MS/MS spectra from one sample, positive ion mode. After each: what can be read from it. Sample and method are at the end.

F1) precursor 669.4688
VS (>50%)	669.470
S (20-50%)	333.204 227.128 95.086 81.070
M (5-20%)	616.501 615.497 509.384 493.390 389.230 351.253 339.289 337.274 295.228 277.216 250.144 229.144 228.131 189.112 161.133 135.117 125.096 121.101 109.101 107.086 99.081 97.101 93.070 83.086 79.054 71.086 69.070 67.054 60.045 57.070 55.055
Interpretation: Tentative composition C39H66NaO7+. This ion alone may not settle the call. Retention time: 578 s.
Peaks: 669.470 = C39H66NaO7+ precursor; 509.384 = C30H53O6+; 493.390 = C30H53O5+; 389.230 = C21H34NaO5+; 351.253 = C21H35O4+; 339.289 = C21H39O3+; 337.274 = C21H37O3+; 333.204 = C18H30NaO4+; 295.228 = C18H31O3+; 277.216 = C18H29O2+; 229.144 = C12H21O4+; 227.128 = C12H19O4+; 189.112 = C9H17O4+; 161.133 = C12H17+; 135.117 = C10H15+; 125.096 = C8H13O+; 109.101 = C8H13+; 107.086 = C8H11+; 99.081 = C6H11O+; 97.101 = C7H13+; 95.086 = C7H11+; 93.070 = C7H9+; 83.086 = C6H11+; 81.070 = C6H9+; 79.054 = C6H7+; 71.086 = C5H11+; 69.070 = C5H9+; 67.054 = C5H7+; 57.070 = C4H9+; 55.055 = C4H7+

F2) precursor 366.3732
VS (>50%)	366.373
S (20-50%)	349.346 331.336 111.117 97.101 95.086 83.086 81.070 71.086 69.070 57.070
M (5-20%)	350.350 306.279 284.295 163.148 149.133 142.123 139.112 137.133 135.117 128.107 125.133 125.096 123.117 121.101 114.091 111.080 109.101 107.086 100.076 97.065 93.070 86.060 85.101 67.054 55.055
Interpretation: Ion C24H48NO+, likely [M+H]+ of C24H47NO; structure open. Retention time: 587 s.
Peaks: 366.373 = C24H48NO+ precursor; 349.346 = C24H45O+; 331.336 = C24H43+; 284.295 = C18H38NO+; 163.148 = C12H19+; 149.133 = C11H17+; 142.123 = C8H16NO+; 139.112 = C9H15O+; 137.133 = C10H17+; 135.117 = C10H15+; 128.107 = C7H14NO+; 125.133 = C9H17+; 125.096 = C8H13O+; 114.091 = C6H12NO+; 111.117 = C8H15+; 111.080 = C7H11O+; 109.101 = C8H13+; 107.086 = C8H11+; 100.076 = C5H10NO+; 97.101 = C7H13+; 97.065 = C6H9O+; 95.086 = C7H11+; 93.070 = C7H9+; 86.060 = C4H8NO+; 85.101 = C6H13+; 83.086 = C6H11+; 81.070 = C6H9+; 71.086 = C5H11+; 69.070 = C5H9+; 67.054 = C5H7+; 57.070 = C4H9+; 55.055 = C4H7+

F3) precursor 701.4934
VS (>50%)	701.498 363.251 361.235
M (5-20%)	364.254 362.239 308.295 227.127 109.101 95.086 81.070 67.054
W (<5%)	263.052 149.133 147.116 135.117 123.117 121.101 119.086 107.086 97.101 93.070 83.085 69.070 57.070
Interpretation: Ion C40H70NaO8+, likely [M+Na]+ of C40H70O8; structure open. Retention time: 584 s.
Peaks: 701.498 = C40H70NaO8+ precursor; 363.251 = C20H36NaO4+; 361.235 = C20H34NaO4+; 227.127 = C12H19O4+; 109.101 = C8H13+; 95.086 = C7H11+; 81.070 = C6H9+; 69.070 = C5H9+; 67.054 = C5H7+; 57.070 = C4H9+

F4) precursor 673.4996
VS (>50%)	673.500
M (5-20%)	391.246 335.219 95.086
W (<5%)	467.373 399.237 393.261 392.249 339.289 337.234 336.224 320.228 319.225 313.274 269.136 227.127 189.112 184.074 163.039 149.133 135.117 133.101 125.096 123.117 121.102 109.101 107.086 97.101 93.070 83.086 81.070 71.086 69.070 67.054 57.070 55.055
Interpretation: Tentative composition C39H70NaO7+. Retention time: 578 s.
Peaks: 673.500 = C39H70NaO7+ precursor; 467.373 = C28H51O5+; 399.237 = C21H35O7+; 393.261 = C21H38NaO5+; 391.246 = C21H36NaO5+; 339.289 = C21H39O3+; 337.234 = C18H34NaO4+; 335.219 = C18H32NaO4+; 319.225 = C18H32NaO3+; 313.274 = C19H37O3+; 269.136 = C12H22NaO5+; 227.127 = C12H19O4+; 189.112 = C9H17O4+; 184.074 = C9H12O4+•; 163.039 = C9H7O3+; 149.133 = C11H17+; 135.117 = C10H15+; 133.101 = C10H13+; 125.096 = C8H13O+; 109.101 = C8H13+; 107.086 = C8H11+; 97.101 = C7H13+; 95.086 = C7H11+; 93.070 = C7H9+; 83.086 = C6H11+; 81.070 = C6H9+; 71.086 = C5H11+; 69.070 = C5H9+; 67.054 = C5H7+; 57.070 = C4H9+; 55.055 = C4H7+

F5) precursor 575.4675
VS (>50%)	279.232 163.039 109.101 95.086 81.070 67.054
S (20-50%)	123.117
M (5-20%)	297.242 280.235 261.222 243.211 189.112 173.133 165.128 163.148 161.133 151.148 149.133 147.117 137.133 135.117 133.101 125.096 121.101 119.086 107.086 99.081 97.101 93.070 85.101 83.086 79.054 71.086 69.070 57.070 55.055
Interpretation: Tentative composition C36H63O5+. This scan alone may not settle the call. Retention time: 582 s.
Peaks: 297.242 = C18H33O3+; 279.232 = C18H31O2+; 261.222 = C18H29O+; 243.211 = C18H27+; 189.112 = C9H17O4+; 173.133 = C13H17+; 165.128 = C11H17O+; 163.148 = C12H19+; 163.039 = C9H7O3+; 161.133 = C12H17+; 151.148 = C11H19+; 149.133 = C11H17+; 147.117 = C11H15+; 137.133 = C10H17+; 135.117 = C10H15+; 133.101 = C10H13+; 125.096 = C8H13O+; 119.086 = C9H11+; 109.101 = C8H13+; 107.086 = C8H11+; 99.081 = C6H11O+; 97.101 = C7H13+; 95.086 = C7H11+; 93.070 = C7H9+; 85.101 = C6H13+; 83.086 = C6H11+; 81.070 = C6H9+; 79.054 = C6H7+; 71.086 = C5H11+; 69.070 = C5H9+; 67.054 = C5H7+; 57.070 = C4H9+; 55.055 = C4H7+

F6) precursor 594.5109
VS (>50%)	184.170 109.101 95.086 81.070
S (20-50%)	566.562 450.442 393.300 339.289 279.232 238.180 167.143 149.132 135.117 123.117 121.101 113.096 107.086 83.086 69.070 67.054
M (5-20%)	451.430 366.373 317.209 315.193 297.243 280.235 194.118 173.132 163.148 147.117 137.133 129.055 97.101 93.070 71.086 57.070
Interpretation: Tentative composition C36H68NO5+. Retention time: 580 s.
Peaks: 451.430 = C33H55+; 393.300 = C24H41O4+; 366.373 = C24H48NO+; 339.289 = C21H39O3+; 297.243 = C18H33O3+; 279.232 = C18H31O2+; 238.180 = C14H24NO2+; 194.118 = C11H16NO2+; 184.170 = C11H22NO+; 173.132 = C13H17+; 167.143 = C11H19O+; 163.148 = C12H19+; 149.132 = C11H17+; 147.117 = C11H15+; 137.133 = C10H17+; 135.117 = C10H15+; 129.055 = C6H9O3+; 113.096 = C7H13O+; 109.101 = C8H13+; 107.086 = C8H11+; 97.101 = C7H13+; 95.086 = C7H11+; 93.070 = C7H9+; 83.086 = C6H11+; 81.070 = C6H9+; 71.086 = C5H11+; 69.070 = C5H9+; 67.054 = C5H7+; 57.070 = C4H9+

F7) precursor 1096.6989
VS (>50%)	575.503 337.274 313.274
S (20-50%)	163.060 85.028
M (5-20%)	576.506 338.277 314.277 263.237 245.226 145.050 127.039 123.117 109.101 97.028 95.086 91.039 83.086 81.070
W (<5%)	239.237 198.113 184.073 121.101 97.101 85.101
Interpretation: By mass alone: 145.050 C6H9O4+, 127.039 C6H7O3+, 109.101 C8H13+, 97.028 C5H5O2+, 95.086 C7H11+, 91.039 C3H7O3+, 85.028 C4H5O2+, 83.086 C6H11+, 81.070 C6H9+. Retention time: 579 s.

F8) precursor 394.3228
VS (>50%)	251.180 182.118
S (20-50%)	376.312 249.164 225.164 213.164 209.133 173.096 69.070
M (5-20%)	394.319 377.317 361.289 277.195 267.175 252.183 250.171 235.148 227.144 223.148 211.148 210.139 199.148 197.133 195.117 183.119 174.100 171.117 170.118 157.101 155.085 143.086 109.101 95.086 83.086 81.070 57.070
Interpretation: Losses from the precursor: H2O to 376.312. By mass alone: 171.117 C13H15+, 170.118 C9H16NO2+, 157.101 C12H13+, 155.085 C12H11+, 143.086 C11H11+, 109.101 C8H13+, 95.086 C7H11+, 83.086 C6H11+, 81.070 C6H9+, 69.070 C5H9+, 57.070 C4H9+. Retention time: 587 s.

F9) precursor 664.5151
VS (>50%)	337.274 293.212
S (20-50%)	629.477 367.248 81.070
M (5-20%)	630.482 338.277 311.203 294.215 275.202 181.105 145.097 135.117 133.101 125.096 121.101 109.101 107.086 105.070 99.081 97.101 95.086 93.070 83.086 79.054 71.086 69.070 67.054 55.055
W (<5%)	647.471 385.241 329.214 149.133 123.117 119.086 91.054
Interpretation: Ion C39H70NO7+, likely [M+NH4]+ of C39H66O7; structure open. This scan alone may not settle the call. Retention time: 578 s.
Peaks: 629.477 = C39H65O6+; 367.248 = C21H35O5+; 337.274 = C21H37O3+; 293.212 = C18H29O3+; 149.133 = C11H17+; 135.117 = C10H15+; 133.101 = C10H13+; 125.096 = C8H13O+; 119.086 = C9H11+; 109.101 = C8H13+; 107.086 = C8H11+; 105.070 = C8H9+; 99.081 = C6H11O+; 97.101 = C7H13+; 95.086 = C7H11+; 93.070 = C7H9+; 83.086 = C6H11+; 81.070 = C6H9+; 79.054 = C6H7+; 71.086 = C5H11+; 69.070 = C5H9+; 67.054 = C5H7+; 55.055 = C4H7+

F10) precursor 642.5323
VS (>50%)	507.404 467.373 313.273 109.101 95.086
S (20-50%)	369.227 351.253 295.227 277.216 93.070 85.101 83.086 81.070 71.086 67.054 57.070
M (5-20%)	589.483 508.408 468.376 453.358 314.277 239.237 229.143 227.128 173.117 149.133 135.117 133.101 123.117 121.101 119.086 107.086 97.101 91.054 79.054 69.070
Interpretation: Tentative composition C37H72NO7+. Retention time: 587 s.
Peaks: 589.483 = C37H65O5+; 467.373 = C28H51O5+; 453.358 = C27H49O5+; 351.253 = C21H35O4+; 313.273 = C19H37O3+; 295.227 = C18H31O3+; 277.216 = C18H29O2+; 239.237 = C16H31O+; 229.143 = C12H21O4+; 227.128 = C12H19O4+; 173.117 = C9H17O3+; 149.133 = C11H17+; 135.117 = C10H15+; 133.101 = C10H13+; 119.086 = C9H11+; 109.101 = C8H13+; 107.086 = C8H11+; 97.101 = C7H13+; 95.086 = C7H11+; 93.070 = C7H9+; 91.054 = C7H7+; 85.101 = C6H13+; 83.086 = C6H11+; 81.070 = C6H9+; 79.054 = C6H7+; 71.086 = C5H11+; 69.070 = C5H9+; 67.054 = C5H7+; 57.070 = C4H9+

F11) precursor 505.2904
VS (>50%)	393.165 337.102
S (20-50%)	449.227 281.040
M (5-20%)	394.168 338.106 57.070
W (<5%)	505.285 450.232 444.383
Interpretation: Tentative composition C29H46O3PS+. Retention time: 579 s.
Possible structures for C29H45O3PS [M+H]+ (probability): CSP(=O)(Oc1ccc(C(C)(C)C)cc1C(C)(C)C)Oc1ccc(C(C)(C)C)cc1C(C)(C)C (in silico) 0.16; not listed 0.84
Peaks: 505.285 = C29H46O3PS+ precursor; 449.227 = C25H38O3PS+; 393.165 = C21H30O3PS+; 337.102 = C17H22O3PS+; 281.040 = C13H14O3PS+; 57.070 = C4H9+

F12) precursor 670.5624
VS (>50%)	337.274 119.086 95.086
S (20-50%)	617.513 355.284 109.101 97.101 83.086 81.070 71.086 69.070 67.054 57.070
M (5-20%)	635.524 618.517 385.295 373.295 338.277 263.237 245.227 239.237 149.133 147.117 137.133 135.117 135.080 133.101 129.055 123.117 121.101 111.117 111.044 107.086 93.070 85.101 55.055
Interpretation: Ion C39H76NO7+, likely [M+NH4]+ of C39H72O7; structure open. Retention time: 586 s.
Peaks: 635.524 = C39H71O6+; 617.513 = C39H69O5+; 385.295 = C22H41O5+; 373.295 = C21H41O5+; 355.284 = C21H39O4+; 337.274 = C21H37O3+; 263.237 = C18H31O+; 245.227 = C18H29+; 239.237 = C16H31O+; 149.133 = C11H17+; 147.117 = C11H15+; 137.133 = C10H17+; 135.117 = C10H15+; 135.080 = C9H11O+; 133.101 = C10H13+; 129.055 = C6H9O3+; 119.086 = C9H11+; 111.117 = C8H15+; 111.044 = C6H7O2+; 109.101 = C8H13+; 107.086 = C8H11+; 97.101 = C7H13+; 95.086 = C7H11+; 93.070 = C7H9+; 85.101 = C6H13+; 83.086 = C6H11+; 81.070 = C6H9+; 71.086 = C5H11+; 69.070 = C5H9+; 67.054 = C5H7+; 57.070 = C4H9+; 55.055 = C4H7+

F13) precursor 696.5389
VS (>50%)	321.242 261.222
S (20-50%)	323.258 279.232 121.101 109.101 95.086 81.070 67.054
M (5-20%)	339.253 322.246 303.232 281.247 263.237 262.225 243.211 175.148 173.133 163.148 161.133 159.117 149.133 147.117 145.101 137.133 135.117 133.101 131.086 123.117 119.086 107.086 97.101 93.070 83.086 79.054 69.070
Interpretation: Tentative composition C40H74NO8+. This ion alone may not settle the call. Retention time: 583 s.
Peaks: 339.253 = C20H35O4+; 323.258 = C20H35O3+; 321.242 = C20H33O3+; 303.232 = C20H31O2+; 281.247 = C18H33O2+; 279.232 = C18H31O2+; 263.237 = C18H31O+; 261.222 = C18H29O+; 243.211 = C18H27+; 175.148 = C13H19+; 173.133 = C13H17+; 163.148 = C12H19+; 161.133 = C12H17+; 159.117 = C12H15+; 149.133 = C11H17+; 147.117 = C11H15+; 145.101 = C11H13+; 137.133 = C10H17+; 135.117 = C10H15+; 133.101 = C10H13+; 131.086 = C10H11+; 119.086 = C9H11+; 109.101 = C8H13+; 107.086 = C8H11+; 97.101 = C7H13+; 95.086 = C7H11+; 93.070 = C7H9+; 83.086 = C6H11+; 81.070 = C6H9+; 79.054 = C6H7+; 69.070 = C5H9+; 67.054 = C5H7+

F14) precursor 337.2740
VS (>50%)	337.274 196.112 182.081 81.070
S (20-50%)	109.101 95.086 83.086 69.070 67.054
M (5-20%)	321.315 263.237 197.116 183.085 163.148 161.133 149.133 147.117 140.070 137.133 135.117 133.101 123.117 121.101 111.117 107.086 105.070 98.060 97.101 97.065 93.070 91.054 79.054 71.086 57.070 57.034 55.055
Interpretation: Ion formula C21H37O3+; adduct and structure open. Retention time: 579 s.
Peaks: 337.274 = C21H37O3+ precursor; 263.237 = C18H31O+; 163.148 = C12H19+; 161.133 = C12H17+; 149.133 = C11H17+; 147.117 = C11H15+; 137.133 = C10H17+; 135.117 = C10H15+; 133.101 = C10H13+; 111.117 = C8H15+; 109.101 = C8H13+; 107.086 = C8H11+; 105.070 = C8H9+; 97.101 = C7H13+; 97.065 = C6H9O+; 95.086 = C7H11+; 93.070 = C7H9+; 91.054 = C7H7+; 83.086 = C6H11+; 81.070 = C6H9+; 79.054 = C6H7+; 71.086 = C5H11+; 69.070 = C5H9+; 67.054 = C5H7+; 57.070 = C4H9+; 57.034 = C3H5O+; 55.055 = C4H7+

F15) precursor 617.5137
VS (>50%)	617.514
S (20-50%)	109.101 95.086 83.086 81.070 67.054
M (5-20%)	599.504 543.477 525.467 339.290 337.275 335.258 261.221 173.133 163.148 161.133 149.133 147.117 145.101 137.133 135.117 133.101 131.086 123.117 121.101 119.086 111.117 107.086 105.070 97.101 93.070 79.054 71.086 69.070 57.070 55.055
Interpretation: Tentative composition C39H69O5+. Retention time: 586 s.
Peaks: 617.514 = C39H69O5+ precursor; 599.504 = C39H67O4+; 543.477 = C36H63O3+; 525.467 = C36H61O2+; 339.290 = C21H39O3+; 337.275 = C21H37O3+; 335.258 = C21H35O3+; 261.221 = C18H29O+; 173.133 = C13H17+; 163.148 = C12H19+; 161.133 = C12H17+; 149.133 = C11H17+; 147.117 = C11H15+; 145.101 = C11H13+; 137.133 = C10H17+; 135.117 = C10H15+; 133.101 = C10H13+; 131.086 = C10H11+; 119.086 = C9H11+; 111.117 = C8H15+; 109.101 = C8H13+; 107.086 = C8H11+; 105.070 = C8H9+; 97.101 = C7H13+; 95.086 = C7H11+; 93.070 = C7H9+; 83.086 = C6H11+; 81.070 = C6H9+; 79.054 = C6H7+; 71.086 = C5H11+; 69.070 = C5H9+; 67.054 = C5H7+; 57.070 = C4H9+; 55.055 = C4H7+

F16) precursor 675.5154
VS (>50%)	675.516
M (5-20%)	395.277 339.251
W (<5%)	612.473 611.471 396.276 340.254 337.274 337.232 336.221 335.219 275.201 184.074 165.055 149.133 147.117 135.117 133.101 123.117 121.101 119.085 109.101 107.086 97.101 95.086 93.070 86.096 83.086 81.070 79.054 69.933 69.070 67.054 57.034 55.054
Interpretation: Tentative composition C39H72NaO7+. Retention time: 586 s.
Peaks: 675.516 = C39H72NaO7+ precursor; 395.277 = C21H40NaO5+; 339.251 = C18H36NaO4+; 337.274 = C21H37O3+; 335.219 = C18H32NaO4+; 275.201 = C18H27O2+; 165.055 = C9H9O3+; 149.133 = C11H17+; 147.117 = C11H15+; 135.117 = C10H15+; 133.101 = C10H13+; 119.085 = C9H11+; 109.101 = C8H13+; 107.086 = C8H11+; 97.101 = C7H13+; 95.086 = C7H11+; 93.070 = C7H9+; 83.086 = C6H11+; 81.070 = C6H9+; 79.054 = C6H7+; 69.070 = C5H9+; 67.054 = C5H7+; 57.034 = C3H5O+; 55.054 = C4H7+

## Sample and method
Organism: Alternaria
Mass spectrometer: Q Exactive
Study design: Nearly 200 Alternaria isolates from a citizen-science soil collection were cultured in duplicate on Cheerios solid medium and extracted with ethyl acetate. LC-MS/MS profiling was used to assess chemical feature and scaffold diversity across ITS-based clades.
Sample metadata: method: C18 reverse phase, positive ESI, Q Exactive; extract: ethyl acetate; material: fungal culture extract; time: 3 weeks
Study: Chemical and Genetic Fungal Diversity
